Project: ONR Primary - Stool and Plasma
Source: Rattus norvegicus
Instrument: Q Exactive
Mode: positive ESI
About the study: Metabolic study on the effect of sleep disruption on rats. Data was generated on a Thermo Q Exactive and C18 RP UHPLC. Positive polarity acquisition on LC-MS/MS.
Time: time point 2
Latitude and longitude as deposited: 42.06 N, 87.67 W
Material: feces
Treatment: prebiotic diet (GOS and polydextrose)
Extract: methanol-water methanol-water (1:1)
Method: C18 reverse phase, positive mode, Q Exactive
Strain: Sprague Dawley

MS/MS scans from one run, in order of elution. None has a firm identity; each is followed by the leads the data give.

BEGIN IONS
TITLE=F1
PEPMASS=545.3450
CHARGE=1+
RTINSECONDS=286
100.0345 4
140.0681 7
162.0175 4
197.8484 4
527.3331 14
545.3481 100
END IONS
Best ion formula, uncertain: C30H50NaO7+.

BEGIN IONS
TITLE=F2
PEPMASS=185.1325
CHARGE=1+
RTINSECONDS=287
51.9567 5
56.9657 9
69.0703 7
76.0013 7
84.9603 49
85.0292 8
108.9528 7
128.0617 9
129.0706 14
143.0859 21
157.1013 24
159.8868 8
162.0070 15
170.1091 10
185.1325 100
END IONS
Best ion formula, uncertain: C14H17+.

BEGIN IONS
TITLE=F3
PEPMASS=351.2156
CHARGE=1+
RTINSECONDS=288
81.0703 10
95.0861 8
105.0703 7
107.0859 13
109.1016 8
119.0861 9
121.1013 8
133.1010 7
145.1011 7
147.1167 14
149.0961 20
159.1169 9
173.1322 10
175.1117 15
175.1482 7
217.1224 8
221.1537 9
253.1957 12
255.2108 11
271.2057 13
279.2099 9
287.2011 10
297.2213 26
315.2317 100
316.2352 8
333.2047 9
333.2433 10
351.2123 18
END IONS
Likely formula C20H30O5 ([M+H]+, ion C20H31O5+).

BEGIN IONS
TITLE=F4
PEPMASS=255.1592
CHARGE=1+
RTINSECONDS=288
56.9655 10
57.0707 13 C4H9+ (C10H14O4 lost)
81.0706 15 C6H9+ (C8H14O4 lost)
83.0862 9 C6H11+ (C8H12O4 lost)
93.0706 13 C7H9+ (C7H14O4 lost)
95.0860 25 C7H11+ (C7H12O4 lost)
107.0858 10 C8H11+ (C6H12O4 lost)
109.1016 28 C8H13+ (C6H10O4 lost)
123.1167 10 C9H15+ (C5H8O4 lost)
130.0652 89
131.0859 16 C10H11+ (C4H12O4 lost)
133.1014 12 C10H13+ (C4H10O4 lost)
138.0912 10
139.0753 16 C8H11O2+ (C6H12O2 lost)
145.1010 15 C11H13+ (C3H10O4 lost)
147.1169 15 C11H15+ (C3H8O4 lost)
151.1483 13 C11H19+ (C3H4O4 lost)
159.1165 21 C12H15+ (C2H8O4 lost)
167.1426 10 C11H19O+ (C3H4O3 lost)
171.1169 11 C13H15+ (CH8O4 lost)
173.1322 19 C13H17+ (CH6O4 lost)
185.1077 10
185.1319 11
191.1428 11 C13H19O+ (CH2O2 + H2O lost)
195.1381 100 C12H19O2+ (C2H4O2 lost)
199.1481 18
223.1162 16
232.1215 15
END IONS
Likely formula C14H22O4 ([M+H]+, ion C14H23O4+). A better scan would help confirm this. Estimated probability 0.83.

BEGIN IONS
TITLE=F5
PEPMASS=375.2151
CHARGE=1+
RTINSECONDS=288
81.0704 6 C6H9+
93.0700 4 C7H9+
95.0860 3 C7H11+
97.0654 3 C6H9O+
105.0700 5 C8H9+
108.0889 3
118.1311 3
119.0855 4 C9H11+
121.1016 3 C9H13+
133.1015 3 C10H13+
135.1170 6 C10H15+
147.1169 6 C11H15+
148.1581 3
159.1169 4 C12H15+
160.1204 5
165.1259 4 C9H18NaO+
173.1334 4 C13H17+
255.2076 4
328.1065 3
356.2662 13
357.2056 5
375.2136 100 C20H32NaO5+ precursor
END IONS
Likely formula C20H32O5 ([M+Na]+, ion C20H32NaO5+). A better scan would help confirm this. Estimated probability 0.82.
Candidates for C20H32O5 [M+Na]+, with the chance of each: PGK1, CCCCCC(O)C=CC1C(=O)CC(=O)C1CCCCCCC(=O)O 0.25; PGI2, CCCCCC(O)C=CC1C(O)CC2OC(=CCCCC(=O)O)CC21 0.18; Prostaglandin H2, CCCCCC(O)C=CC1C2CC(OO2)C1CC=CCCCC(=O)O 0.06; CCCCCC(O)C(O)C12CC1CC(=O)C2CC=CCCCC(=O)O 0.03; none of these 0.48

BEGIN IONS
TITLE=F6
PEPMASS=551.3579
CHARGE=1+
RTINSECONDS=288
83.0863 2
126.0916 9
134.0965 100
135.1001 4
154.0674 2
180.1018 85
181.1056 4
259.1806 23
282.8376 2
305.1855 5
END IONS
By mass alone: 134.0965 C9H12N+, 126.0916 C7H12NO+.

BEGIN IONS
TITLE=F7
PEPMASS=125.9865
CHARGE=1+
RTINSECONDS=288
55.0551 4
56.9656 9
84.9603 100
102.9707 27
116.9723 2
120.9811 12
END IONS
Likely calcium adduct ion: CaC3H4NO2+. Estimated probability 0.65.

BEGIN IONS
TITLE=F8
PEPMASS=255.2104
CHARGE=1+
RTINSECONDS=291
55.0551 6 C4H7+
56.9657 6
57.0706 7 C4H9+ (C15H18 lost)
67.0550 7 C5H7+ (C14H20 lost)
81.0706 14 C6H9+ (C13H18 lost)
85.0654 5
95.0859 13 C7H11+ (C12H16 lost)
107.0858 6 C8H11+ (C11H16 lost)
109.1015 8 C8H13+ (C11H14 lost)
119.0856 8 C9H11+ (C10H16 lost)
131.0857 15 C10H11+ (C9H16 lost)
133.1021 10 C10H13+ (C9H14 lost)
145.1014 10 C11H13+ (C8H14 lost)
147.1168 10 C11H15+ (C8H12 lost)
159.1169 24 C12H15+ (C7H12 lost)
171.1159 9
173.1321 11 C13H17+ (C6H10 lost)
185.1329 15 C14H17+ (C5H10 lost)
195.1384 20
199.1477 17 C15H19+ (C4H8 lost)
205.1060 11
213.1645 7 C16H21+ (C3H6 lost)
214.1118 30
223.1164 21
224.1253 6
232.1212 14
233.1305 7
255.2114 100 C19H27+ precursor
END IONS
The ion is C19H27+. A better scan would help confirm this. Estimated probability 0.96.
